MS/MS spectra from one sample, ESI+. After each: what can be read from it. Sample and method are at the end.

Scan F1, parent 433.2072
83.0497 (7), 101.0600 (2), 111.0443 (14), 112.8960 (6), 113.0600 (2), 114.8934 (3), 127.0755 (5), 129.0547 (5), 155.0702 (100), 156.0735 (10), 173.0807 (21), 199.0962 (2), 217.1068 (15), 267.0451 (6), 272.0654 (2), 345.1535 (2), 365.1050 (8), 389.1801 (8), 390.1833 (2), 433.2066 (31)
Tentatively 1,4,7,14,17,20-hexaoxacyclohexacosane-8,13,21,26-tetrone, O=C1CCCCC(=O)OCCOCCOC(=O)CCCCC(=O)OCCOCCO1 (C20H32O10, [M+H]+). Class: Carboxylic acids and derivatives. RT 18 s.
Possible structures for C20H32O10 [M+H]+ (probability): 1,4,7,14,17,20-hexaoxacyclohexacosane-8,13,21,26-tetrone, O=C1CCCCC(=O)OCCOCCOC(=O)CCCCC(=O)OCCOCCO1 (0.66) | other (0.34)
Peak formulas, by exact mass: 83.0497: C5H7O+ | 111.0443: C6H7O2+ | 127.0755: C7H11O2+ | 129.0547: C6H9O3+ | 217.1068: C10H17O5+ | 389.1801: C18H29O9+ (C2H4O lost) | 433.2066: C20H33O10+ (precursor)

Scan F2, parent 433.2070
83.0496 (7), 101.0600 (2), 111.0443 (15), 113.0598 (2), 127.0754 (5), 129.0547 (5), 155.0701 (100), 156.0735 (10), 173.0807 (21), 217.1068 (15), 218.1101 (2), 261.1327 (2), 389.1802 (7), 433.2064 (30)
Tentatively 1,4,7,14,17,20-hexaoxacyclohexacosane-8,13,21,26-tetrone, O=C1CCCCC(=O)OCCOCCOC(=O)CCCCC(=O)OCCOCCO1 (C20H32O10, [M+H]+). Class: Carboxylic acids and derivatives. RT 24 s.
Possible structures for C20H32O10 [M+H]+ (probability): 1,4,7,14,17,20-hexaoxacyclohexacosane-8,13,21,26-tetrone, O=C1CCCCC(=O)OCCOCCOC(=O)CCCCC(=O)OCCOCCO1 (0.67) | other (0.33)
Peak formulas, by exact mass: 83.0496: C5H7O+ | 111.0443: C6H7O2+ | 127.0754: C7H11O2+ | 129.0547: C6H9O3+ | 217.1068: C10H17O5+ | 389.1802: C18H29O9+ (C2H4O lost) | 433.2064: C20H33O10+ (precursor)

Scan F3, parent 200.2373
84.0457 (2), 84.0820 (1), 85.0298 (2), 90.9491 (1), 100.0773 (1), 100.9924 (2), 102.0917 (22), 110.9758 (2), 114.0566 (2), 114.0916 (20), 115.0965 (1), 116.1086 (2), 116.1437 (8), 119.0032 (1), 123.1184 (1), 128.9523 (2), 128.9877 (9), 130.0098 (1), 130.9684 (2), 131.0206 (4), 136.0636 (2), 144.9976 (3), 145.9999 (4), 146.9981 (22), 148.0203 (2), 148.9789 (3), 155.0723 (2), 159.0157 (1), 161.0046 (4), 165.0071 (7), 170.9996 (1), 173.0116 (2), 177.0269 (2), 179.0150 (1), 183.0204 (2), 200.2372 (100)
Tentative composition C13H30N+. RT 26 s.

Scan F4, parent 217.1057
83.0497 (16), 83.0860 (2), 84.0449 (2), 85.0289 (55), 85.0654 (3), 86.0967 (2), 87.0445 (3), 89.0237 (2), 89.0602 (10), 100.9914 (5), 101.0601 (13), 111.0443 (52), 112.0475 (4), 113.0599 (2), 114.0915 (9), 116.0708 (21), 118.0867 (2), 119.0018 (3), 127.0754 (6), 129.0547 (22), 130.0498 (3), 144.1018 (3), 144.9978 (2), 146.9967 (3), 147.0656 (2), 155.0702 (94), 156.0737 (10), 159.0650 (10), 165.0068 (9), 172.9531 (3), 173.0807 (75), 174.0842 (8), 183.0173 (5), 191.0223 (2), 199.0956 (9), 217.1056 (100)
By mass alone: 89.0602 C4H9O2+, 85.0289 C4H5O2+. RT 27 s.

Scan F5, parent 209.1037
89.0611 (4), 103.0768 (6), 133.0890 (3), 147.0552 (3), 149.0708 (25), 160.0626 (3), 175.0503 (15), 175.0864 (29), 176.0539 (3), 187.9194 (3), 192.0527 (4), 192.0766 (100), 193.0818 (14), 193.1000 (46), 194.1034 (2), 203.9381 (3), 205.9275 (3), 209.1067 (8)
Ion C9H13N4O2+, likely [M+H]+ of C9H12N4O2; structure open. RT 29 s.
Possible structures for C9H12N4O2 [M+H]+ (probability): [3-(carbamoylamino)-4-methylphenyl]urea, Cc1ccc(NC(N)=O)cc1NC(N)=O (0.41) | [3-(carbamoylamino)-2-methylphenyl]urea, Cc1c(NC(N)=O)cccc1NC(N)=O (0.03) | other (0.56)
Peak formulas, by exact mass: 103.0768: C5H11O2+ | 149.0708: C8H9N2O+ (CH4N2O lost) | 192.0766: C9H10N3O2+ (NH3 lost)

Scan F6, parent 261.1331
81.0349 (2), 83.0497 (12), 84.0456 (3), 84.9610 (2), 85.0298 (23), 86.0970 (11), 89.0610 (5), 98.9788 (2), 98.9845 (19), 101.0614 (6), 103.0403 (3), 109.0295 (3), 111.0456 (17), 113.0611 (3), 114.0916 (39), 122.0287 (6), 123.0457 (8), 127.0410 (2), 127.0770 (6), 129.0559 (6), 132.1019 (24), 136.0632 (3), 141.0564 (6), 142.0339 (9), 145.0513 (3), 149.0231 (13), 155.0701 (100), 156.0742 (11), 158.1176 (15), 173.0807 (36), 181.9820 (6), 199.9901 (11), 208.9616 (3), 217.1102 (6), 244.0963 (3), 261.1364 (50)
By mass alone: 89.0610 C4H9O2+, 86.0970 C5H12N+, 85.0298 C4H5O2+. RT 30 s.

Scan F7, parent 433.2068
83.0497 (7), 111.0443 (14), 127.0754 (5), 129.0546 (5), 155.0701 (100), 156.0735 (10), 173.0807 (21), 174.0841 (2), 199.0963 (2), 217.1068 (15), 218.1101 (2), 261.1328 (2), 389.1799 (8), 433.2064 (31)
Tentatively 1,4,7,14,17,20-hexaoxacyclohexacosane-8,13,21,26-tetrone, O=C1CCCCC(=O)OCCOCCOC(=O)CCCCC(=O)OCCOCCO1 (C20H32O10, [M+H]+). Class: Carboxylic acids and derivatives. RT 30 s.
Possible structures for C20H32O10 [M+H]+ (probability): 1,4,7,14,17,20-hexaoxacyclohexacosane-8,13,21,26-tetrone, O=C1CCCCC(=O)OCCOCCOC(=O)CCCCC(=O)OCCOCCO1 (0.67) | other (0.33)
Peak formulas, by exact mass: 83.0497: C5H7O+ | 111.0443: C6H7O2+ | 127.0754: C7H11O2+ | 129.0546: C6H9O3+ | 217.1068: C10H17O5+ | 389.1799: C18H29O9+ (C2H4O lost) | 433.2064: C20H33O10+ (precursor)

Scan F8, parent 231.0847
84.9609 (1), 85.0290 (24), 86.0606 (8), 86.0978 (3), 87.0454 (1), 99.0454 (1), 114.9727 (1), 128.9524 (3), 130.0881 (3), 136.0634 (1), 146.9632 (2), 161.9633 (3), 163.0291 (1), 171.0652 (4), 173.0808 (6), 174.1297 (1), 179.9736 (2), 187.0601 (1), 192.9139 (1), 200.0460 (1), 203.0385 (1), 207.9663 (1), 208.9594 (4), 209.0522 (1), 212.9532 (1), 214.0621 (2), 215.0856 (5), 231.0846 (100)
Tentative composition C9H12N4NaO2+. This ion alone may not settle the call. RT 31 s.
Peak formulas, by exact mass: 85.0290: C4H5O2+ | 86.0606: C4H8NO+ | 87.0454: C4H7O2+ | 171.0652: C7H8N4Na+ (C2H4O2 lost) | 231.0846: C9H12N4NaO2+ (precursor)

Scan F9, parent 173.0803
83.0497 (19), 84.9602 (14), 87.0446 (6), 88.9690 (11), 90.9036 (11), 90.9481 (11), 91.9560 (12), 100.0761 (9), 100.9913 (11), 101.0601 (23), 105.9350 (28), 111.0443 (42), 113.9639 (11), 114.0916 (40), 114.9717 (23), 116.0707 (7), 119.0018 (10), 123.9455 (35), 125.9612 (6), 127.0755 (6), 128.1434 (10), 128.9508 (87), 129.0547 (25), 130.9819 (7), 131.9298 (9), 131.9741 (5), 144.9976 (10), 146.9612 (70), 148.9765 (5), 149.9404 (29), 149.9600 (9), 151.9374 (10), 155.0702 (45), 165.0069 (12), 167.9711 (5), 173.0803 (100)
Composition C8H13O4+; not identified further. This scan alone may not settle the call. Much of the strong signal is not assigned to this ion. RT 32 s.

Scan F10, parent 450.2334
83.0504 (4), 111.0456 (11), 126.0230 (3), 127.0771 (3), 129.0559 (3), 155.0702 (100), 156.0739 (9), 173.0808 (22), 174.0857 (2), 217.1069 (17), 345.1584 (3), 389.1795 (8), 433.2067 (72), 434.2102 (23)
[M+NH4]+ of C20H32O10, probably 1,4,7,14,17,20-hexaoxacyclohexacosane-8,13,21,26-tetrone, O=C1CCCCC(=O)OCCOCCOC(=O)CCCCC(=O)OCCOCCO1. Class: Carboxylic acids and derivatives. RT 33 s.
Possible structures for C20H32O10 [M+NH4]+ (probability): 1,4,7,14,17,20-hexaoxacyclohexacosane-8,13,21,26-tetrone, O=C1CCCCC(=O)OCCOCCOC(=O)CCCCC(=O)OCCOCCO1 (0.74) | other (0.26)
Peak formulas, by exact mass: 83.0504: C5H7O+ | 217.1069: C10H17O5+ | 389.1795: C18H29O9+ (C2H7NO lost) | 433.2067: C20H33O10+ (NH3 lost)

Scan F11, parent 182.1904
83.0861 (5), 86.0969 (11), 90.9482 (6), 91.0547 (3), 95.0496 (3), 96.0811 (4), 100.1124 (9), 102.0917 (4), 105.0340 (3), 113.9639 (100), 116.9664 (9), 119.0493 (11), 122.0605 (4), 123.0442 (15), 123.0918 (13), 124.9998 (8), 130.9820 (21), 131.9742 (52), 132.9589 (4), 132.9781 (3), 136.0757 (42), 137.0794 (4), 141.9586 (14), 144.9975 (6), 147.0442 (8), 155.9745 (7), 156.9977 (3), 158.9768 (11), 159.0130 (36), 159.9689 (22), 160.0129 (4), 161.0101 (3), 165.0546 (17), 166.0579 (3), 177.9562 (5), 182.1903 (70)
Ion C12H24N+, likely [M+H]+ of C12H23N; structure open. Much of the strong signal is not assigned to this ion. RT 33 s.

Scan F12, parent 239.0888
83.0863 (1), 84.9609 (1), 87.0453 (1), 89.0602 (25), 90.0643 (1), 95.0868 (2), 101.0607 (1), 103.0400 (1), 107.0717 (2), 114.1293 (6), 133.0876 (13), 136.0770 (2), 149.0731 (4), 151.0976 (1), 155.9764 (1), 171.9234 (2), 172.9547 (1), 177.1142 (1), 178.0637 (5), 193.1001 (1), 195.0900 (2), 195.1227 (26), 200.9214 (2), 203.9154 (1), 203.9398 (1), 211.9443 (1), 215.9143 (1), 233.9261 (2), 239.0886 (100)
Composition C10H16NaO5+; not identified further. This ion alone may not settle the call. RT 34 s.

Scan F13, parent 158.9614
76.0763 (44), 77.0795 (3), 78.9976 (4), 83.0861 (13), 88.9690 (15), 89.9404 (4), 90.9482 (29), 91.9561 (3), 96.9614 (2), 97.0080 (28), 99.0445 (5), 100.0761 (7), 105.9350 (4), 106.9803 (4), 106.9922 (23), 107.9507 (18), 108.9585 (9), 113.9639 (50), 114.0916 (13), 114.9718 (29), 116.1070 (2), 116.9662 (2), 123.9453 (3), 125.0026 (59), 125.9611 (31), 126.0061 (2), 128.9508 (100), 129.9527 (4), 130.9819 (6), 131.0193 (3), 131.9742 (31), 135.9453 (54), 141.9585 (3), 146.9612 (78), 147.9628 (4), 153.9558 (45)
Reads as inorganic or metal-containing ion. RT 34 s.

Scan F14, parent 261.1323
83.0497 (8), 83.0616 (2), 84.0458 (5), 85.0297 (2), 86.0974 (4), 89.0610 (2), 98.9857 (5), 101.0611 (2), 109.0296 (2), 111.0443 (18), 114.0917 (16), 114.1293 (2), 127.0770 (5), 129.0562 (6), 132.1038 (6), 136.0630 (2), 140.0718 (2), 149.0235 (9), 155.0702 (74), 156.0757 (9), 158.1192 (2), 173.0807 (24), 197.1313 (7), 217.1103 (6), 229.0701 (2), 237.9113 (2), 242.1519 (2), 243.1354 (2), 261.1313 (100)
Reads as magnesium adduct ion (MgC12H19N3O2+). RT 36 s.

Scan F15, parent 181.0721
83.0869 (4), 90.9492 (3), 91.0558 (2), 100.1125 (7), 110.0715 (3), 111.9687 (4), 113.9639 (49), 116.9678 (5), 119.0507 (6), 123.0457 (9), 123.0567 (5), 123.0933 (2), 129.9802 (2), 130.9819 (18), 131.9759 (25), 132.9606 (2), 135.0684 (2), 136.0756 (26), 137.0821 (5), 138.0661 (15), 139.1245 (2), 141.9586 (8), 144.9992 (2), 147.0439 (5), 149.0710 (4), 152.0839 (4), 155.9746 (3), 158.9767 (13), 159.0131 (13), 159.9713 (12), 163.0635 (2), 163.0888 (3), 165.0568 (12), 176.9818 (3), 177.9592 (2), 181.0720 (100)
Ion C7H9N4O2+, likely [M+H]+ of C7H8N4O2; structure open. Much of the strong signal is not assigned to this ion. RT 36 s.

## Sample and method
Organism: Homo sapiens
MS platform: Q Exactive
Preparation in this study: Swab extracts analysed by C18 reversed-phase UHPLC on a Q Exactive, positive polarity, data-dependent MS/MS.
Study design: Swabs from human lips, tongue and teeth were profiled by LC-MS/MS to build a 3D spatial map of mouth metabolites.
Method: C18 RP-UHPLC, Q Exactive, positive mode
Material: mouth swab
Data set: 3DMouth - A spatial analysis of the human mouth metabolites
